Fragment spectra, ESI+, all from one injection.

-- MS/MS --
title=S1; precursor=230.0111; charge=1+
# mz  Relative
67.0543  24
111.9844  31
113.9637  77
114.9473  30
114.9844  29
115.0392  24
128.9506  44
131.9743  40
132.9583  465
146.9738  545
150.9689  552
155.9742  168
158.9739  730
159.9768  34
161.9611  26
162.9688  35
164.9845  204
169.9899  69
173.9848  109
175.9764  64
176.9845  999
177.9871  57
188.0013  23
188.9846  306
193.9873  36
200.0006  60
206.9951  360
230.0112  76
Reads as inorganic or metal-containing ion. Confidence 0.80. Eluted at 1.5 min.

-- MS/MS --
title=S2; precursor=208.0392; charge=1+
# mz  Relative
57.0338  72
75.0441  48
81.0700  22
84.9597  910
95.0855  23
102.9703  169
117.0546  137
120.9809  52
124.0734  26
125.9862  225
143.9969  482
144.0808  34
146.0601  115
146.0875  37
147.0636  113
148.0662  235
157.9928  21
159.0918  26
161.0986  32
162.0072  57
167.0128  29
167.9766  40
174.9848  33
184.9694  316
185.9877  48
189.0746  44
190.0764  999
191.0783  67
Small ions: 117.0546 C5H9O3+, 57.0338 C3H5O+. Eluted at 1.3 min.

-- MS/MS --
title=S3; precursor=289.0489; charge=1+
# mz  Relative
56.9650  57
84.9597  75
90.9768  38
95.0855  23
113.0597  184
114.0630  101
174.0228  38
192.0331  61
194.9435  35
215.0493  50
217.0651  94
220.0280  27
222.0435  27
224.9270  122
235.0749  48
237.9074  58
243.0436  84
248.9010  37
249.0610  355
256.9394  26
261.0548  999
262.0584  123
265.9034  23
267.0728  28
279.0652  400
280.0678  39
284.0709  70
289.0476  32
Losses from the precursor: CO to 261.0548. Small ions: 113.0597 C6H9O2+. Eluted at 1.3 min.

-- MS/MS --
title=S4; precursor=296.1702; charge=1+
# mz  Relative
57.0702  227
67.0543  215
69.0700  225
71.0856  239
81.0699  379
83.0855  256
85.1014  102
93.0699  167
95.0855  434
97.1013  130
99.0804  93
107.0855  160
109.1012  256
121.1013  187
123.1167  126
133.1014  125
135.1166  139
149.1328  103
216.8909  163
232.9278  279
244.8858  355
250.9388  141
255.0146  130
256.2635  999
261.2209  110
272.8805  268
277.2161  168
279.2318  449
Small ions: 99.0804 C6H11O+, 97.1013 C7H13+, 95.0855 C7H11+, 93.0699 C7H9+, 85.1014 C6H13+, 83.0855 C6H11+, 81.0699 C6H9+, 71.0856 C5H11+, 69.0700 C5H9+, 67.0543 C5H7+, 57.0702 C4H9+. Eluted at 1.4 min.

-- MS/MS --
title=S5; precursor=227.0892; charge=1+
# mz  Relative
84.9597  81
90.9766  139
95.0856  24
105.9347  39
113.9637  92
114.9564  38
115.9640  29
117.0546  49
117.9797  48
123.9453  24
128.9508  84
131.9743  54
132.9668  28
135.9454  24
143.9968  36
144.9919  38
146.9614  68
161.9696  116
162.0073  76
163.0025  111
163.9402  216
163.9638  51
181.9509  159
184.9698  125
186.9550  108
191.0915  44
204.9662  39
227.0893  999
Small ions: 117.0546 C5H9O3+, 95.0856 C7H11+. Eluted at 1.2 min.

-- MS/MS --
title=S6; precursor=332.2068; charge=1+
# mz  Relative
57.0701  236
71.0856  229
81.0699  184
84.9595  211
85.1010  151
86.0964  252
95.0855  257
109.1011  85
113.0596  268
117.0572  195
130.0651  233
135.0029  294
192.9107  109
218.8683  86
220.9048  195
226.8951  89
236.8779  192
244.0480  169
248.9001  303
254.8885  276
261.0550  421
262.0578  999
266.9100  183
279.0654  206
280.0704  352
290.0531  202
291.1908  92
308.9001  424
Small ions: 130.0651 C9H8N+, 113.0596 C6H9O2+, 109.1011 C8H13+, 95.0855 C7H11+, 86.0964 C5H12N+, 85.1010 C6H13+, 81.0699 C6H9+, 71.0856 C5H11+, 57.0701 C4H9+. Eluted at 1.3 min.

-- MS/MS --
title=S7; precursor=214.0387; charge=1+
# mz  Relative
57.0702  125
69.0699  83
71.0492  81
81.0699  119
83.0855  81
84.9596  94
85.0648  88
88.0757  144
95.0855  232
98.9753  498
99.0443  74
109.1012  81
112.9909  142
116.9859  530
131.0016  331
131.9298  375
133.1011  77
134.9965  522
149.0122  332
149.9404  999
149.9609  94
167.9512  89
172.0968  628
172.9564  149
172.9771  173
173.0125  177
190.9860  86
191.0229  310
Probably not a sample metabolite as such: calcium adduct ion, CaC7H12NO4+. Confidence 0.60. Eluted at 1.5 min.

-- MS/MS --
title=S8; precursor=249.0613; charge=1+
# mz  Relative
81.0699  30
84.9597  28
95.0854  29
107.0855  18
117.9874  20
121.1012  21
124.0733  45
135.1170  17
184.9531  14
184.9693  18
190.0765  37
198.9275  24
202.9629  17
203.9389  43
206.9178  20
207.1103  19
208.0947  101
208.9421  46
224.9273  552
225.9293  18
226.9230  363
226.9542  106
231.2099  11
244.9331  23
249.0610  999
Unknown. Eluted at 1.3 min.

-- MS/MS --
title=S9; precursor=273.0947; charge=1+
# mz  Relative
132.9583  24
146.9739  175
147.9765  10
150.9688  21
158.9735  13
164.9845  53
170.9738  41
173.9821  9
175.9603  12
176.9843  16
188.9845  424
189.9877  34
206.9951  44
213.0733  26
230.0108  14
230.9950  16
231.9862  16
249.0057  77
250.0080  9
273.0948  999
Tentative composition C10H18NaO7+. Another ion of the same compound would help confirm this. Eluted at 1.4 min.

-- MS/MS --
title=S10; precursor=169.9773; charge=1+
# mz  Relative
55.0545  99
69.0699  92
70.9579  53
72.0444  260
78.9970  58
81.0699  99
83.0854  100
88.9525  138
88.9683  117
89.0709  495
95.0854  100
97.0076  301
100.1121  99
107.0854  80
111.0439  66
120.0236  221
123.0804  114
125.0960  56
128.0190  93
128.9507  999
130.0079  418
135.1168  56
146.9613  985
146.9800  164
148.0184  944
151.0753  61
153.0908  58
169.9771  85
Reads as inorganic or metal-containing ion. Confidence 0.80. Eluted at 1.4 min.

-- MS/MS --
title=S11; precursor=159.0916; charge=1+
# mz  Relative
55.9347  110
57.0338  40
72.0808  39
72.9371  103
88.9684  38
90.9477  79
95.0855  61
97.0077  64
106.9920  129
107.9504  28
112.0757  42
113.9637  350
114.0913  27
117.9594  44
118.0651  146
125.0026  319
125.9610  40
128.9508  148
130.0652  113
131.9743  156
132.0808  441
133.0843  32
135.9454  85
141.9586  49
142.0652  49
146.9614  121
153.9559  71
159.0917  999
Composition C10H11N2+; not identified further. Eluted at 1.3 min.

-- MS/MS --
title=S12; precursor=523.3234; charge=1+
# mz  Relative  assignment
83.0850  14
95.0854  19  C7H11+
130.0653  65
159.0654  20  C7H11O4+
181.0479  17  C7H10NaO4+
188.0732  16
365.2675  140
366.2726  19
381.2995  70
403.2825  66
463.3027  377  C25H44NaO6+ (C2H4O2 lost)
464.3080  85
506.7721  14
523.3244  999  C27H48NaO8+ precursor
[M+Na]+ of C27H48O8; a weak lead is 2,3-diacetyloxypropyl 12-acetyloxyoctadecanoate, CCCCCCC(CCCCCCCCCCC(=O)OCC(COC(C)=O)OC(C)=O)OC(C)=O or something close to it. Confidence 0.52. Eluted at 1.3 min.
Candidates for C27H48O8 [M+Na]+, with the chance of each: 2,3-diacetyloxypropyl 12-acetyloxyoctadecanoate, CCCCCCC(CCCCCCCCCCC(=O)OCC(COC(C)=O)OC(C)=O)OC(C)=O 0.20; 1,3-diacetyloxypropan-2-yl 12-acetyloxyoctadecanoate, CCCCCCC(CCCCCCCCCCC(=O)OC(COC(C)=O)COC(C)=O)OC(C)=O 0.07; CCCCCCCC(CCCCCCCCCC(=O)OCC(COC(C)=O)OC(C)=O)OC(C)=O 0.06; 2,3-diacetyloxypropyl 3-acetyloxyoctadecanoate, CCCCCCCCCCCCCCCC(CC(=O)OCC(COC(C)=O)OC(C)=O)OC(C)=O 0.03; other 0.64

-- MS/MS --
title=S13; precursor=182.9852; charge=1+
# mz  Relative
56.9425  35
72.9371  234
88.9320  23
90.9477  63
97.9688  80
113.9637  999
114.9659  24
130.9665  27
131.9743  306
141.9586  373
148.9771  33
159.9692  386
Reads as inorganic or metal-containing ion. Confidence 0.80. Eluted at 1.4 min.

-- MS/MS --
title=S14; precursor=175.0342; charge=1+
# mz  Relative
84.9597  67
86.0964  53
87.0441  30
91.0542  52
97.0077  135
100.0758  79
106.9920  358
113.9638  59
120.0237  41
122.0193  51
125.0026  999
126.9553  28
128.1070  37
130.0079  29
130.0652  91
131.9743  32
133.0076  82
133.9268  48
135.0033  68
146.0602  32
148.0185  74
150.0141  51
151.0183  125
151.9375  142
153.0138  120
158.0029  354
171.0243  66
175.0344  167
Not annotated. Eluted at 1.4 min.

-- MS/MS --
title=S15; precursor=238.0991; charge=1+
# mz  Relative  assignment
57.0702  52  C4H9+ (C9H8ClNO lost)
67.0544  84  C5H7+ (C8H10ClNO lost)
69.0700  48  C5H9+ (C8H8ClNO lost)
81.0699  83  C6H9+ (C7H8ClNO lost)
83.0855  46  C6H11+ (C7H6ClNO lost)
84.9597  60
89.0597  126
95.0856  91  C7H11+ (C6H6ClNO lost)
109.1012  41  C8H13+ (C5H4ClNO lost)
121.1011  53  C9H13+ (C4H4ClNO lost)
125.0153  391  C7H6Cl+ chlorobenzyl
133.0861  61
152.0261  50  C8H7ClN+ (C5H10O lost)
163.0305  79  C10H8Cl+ (C3H9NO lost)
179.0621  365  C11H12Cl+ (C2H5NO lost)
180.0658  45
189.0466  60  C12H10Cl+ (CH7NO lost)
193.0414  110  C11H10ClO+ (C2H7N lost)
198.1125  270
203.0913  45
207.0571  441  C12H12ClO+ (CH5N lost)
208.0608  52
213.9230  47
219.2112  40
220.0887  436  C13H15ClN+ (H2O lost)
221.0363  249
221.0919  63
238.0993  999  C13H17ClNO+ precursor
Likely Ketamine, CNC1(c2ccccc2Cl)CCCCC1=O (C13H16ClNO, [M+H]+). Likely class: Benzene and substituted derivatives. Confidence 0.80. Eluted at 1.4 min.
Candidates for C13H16ClNO [M+H]+, with the chance of each: Ketamine, CNC1(c2ccccc2Cl)CCCCC1=O 0.80; 1-(2-Chloro-N-methylbenzimidoyl)cyclopentanol, CN=C(c1ccccc1Cl)C1(O)CCCC1 0.05; 1-(2-chlorophenyl)-2-methyliminocyclohexan-1-ol, CN=C1CCCCC1(O)c1ccccc1Cl 0.04; other 0.11

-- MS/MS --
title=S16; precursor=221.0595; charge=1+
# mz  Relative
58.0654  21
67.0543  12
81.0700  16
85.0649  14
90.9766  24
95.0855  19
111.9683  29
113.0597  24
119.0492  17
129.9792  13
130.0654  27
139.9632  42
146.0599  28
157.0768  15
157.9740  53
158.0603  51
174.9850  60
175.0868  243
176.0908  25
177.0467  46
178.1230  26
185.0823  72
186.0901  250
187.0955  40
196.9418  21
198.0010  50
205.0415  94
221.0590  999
Tentative composition C10H10ClN4+. The call may need more than this one scan. Eluted at 1.3 min.

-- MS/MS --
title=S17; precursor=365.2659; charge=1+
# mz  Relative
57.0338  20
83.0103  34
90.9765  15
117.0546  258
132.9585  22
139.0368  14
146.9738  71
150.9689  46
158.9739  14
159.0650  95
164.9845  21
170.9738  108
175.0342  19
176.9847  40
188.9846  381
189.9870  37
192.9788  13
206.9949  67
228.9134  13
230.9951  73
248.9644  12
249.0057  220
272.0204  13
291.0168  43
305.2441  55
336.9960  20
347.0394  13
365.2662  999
Composition C20H38NaO4+; not identified further. Another ion of the same compound would help confirm this. Eluted at 1.4 min.

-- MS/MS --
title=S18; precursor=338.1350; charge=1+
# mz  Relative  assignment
88.0393  58  C3H6NO2+
101.0710  124  C4H9N2O+
120.0808  896  C8H10N+
121.0842  65
127.0502  531  C5H7N2O2+
128.0535  22
145.0608  218  C5H9N2O3+ (C10H11NO3 lost)
149.0600  31
162.0549  101  C9H8NO2+ (C6H12N2O4 lost)
166.0863  999  C9H12NO2+ (C6H8N2O4 lost)
167.0897  95
173.0557  233  C6H9N2O4+ (C9H11NO2 lost)
217.0984  34
235.1080  39
263.1022  22
274.1183  39
281.1134  38
[M+H]+ of C15H19N3O6; a weak lead is Gly-Asp-Phe, NCC(=O)NC(CC(=O)O)C(=O)NC(Cc1ccccc1)C(=O)O or something close to it. Confidence 0.67. Eluted at 1.4 min.
Candidates for C15H19N3O6 [M+H]+, with the chance of each: Gly-Asp-Phe, NCC(=O)NC(CC(=O)O)C(=O)NC(Cc1ccccc1)C(=O)O 0.67; other 0.33

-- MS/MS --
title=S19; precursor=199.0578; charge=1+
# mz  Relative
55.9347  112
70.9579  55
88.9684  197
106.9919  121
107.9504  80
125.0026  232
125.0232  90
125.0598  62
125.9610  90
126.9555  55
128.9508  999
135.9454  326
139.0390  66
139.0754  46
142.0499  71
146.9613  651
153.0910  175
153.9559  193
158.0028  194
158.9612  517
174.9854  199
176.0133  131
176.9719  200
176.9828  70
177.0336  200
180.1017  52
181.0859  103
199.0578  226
Small ions: 142.0499 C6H8NO3+. Eluted at 1.5 min.

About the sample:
Instrument: Q Exactive
Preparation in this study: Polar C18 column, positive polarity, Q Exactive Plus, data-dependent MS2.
Study design: Untargeted LC-MS/MS profiling of baboon blood samples run in positive mode with a pooled QC.
Run type: pooled QC
Method: Polar C18, positive polarity, Q Exactive Plus, ddMS2
Data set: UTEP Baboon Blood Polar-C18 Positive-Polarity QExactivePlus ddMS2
